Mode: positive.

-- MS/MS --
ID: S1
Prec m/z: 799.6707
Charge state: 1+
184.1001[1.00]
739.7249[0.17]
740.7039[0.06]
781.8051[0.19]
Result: Likely the lipid SM 41:2;O2 (C46H91N2O6P, [M+H]+). This scan alone may not settle the call. Estimated probability 0.84. Eluted at 23.1 min.
Annotated peaks: m/z 184.1001 C12H12N2+•

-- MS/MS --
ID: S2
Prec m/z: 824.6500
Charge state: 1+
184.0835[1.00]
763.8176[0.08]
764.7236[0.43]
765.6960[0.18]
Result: Best ion formula, uncertain: C48H91NO7P+. This scan alone may not settle the call. Much of the strong signal is not assigned to this ion. Eluted at 22.9 min.

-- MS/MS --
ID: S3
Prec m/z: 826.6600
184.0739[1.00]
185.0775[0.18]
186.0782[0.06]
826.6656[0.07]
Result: Likely the lipid PC O-40:4 (C48H90NO7P, [M+H]+). The selected precursor is its M+2 isotope peak. Estimated probability 0.88. Eluted at 23.0 min.

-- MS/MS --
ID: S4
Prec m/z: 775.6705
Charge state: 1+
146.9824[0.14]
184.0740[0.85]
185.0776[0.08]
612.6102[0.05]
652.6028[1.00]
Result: A weak lead: SM 39:0;O2, C44H91N2O6P, [M+H]+. Estimated probability 0.62. Eluted at 23.1 min.
Annotated peaks: m/z 612.6102 C42H78NO+; m/z 184.0740 C5H15NO4P+

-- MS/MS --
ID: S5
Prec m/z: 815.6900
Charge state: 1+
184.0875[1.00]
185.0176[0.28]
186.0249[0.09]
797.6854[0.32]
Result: Best ion formula, uncertain: C47H94N2O6P+. The selected precursor is its M+2 isotope peak. Eluted at 23.3 min.

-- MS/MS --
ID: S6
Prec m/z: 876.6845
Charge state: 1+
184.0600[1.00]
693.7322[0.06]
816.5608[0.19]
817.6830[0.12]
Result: A weak lead: PC O-44:6, C52H94NO7P, [M+H]+. This scan alone may not settle the call. Estimated probability 0.67. Eluted at 23.2 min.
Annotated peaks: m/z 817.6830 C51H94O5P+; m/z 184.0600 C8H10NO4+

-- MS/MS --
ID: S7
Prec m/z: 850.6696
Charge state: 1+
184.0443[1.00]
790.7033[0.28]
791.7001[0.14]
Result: Best ion formula, uncertain: C50H93NO7P+. Class: Glycerophospholipids. Estimated probability 0.66. Eluted at 23.0 min.

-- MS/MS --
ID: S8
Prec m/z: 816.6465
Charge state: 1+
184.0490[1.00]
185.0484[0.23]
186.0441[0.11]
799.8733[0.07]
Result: Best ion formula, uncertain: C46H91NO8P+. This scan alone may not settle the call. Estimated probability 0.70. Eluted at 23.1 min.
Annotated peaks: m/z 186.0441 C8H11O3P+•; m/z 185.0484 C11H7NO2+•

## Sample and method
Organism or sample type: Homo sapiens
Acquired on: LTQ Velos ETD
Preparation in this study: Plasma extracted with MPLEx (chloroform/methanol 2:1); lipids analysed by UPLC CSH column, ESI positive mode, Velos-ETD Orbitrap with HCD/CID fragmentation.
Method: LC-MS/MS lipidomics, positive mode
Material: blood plasma
Study: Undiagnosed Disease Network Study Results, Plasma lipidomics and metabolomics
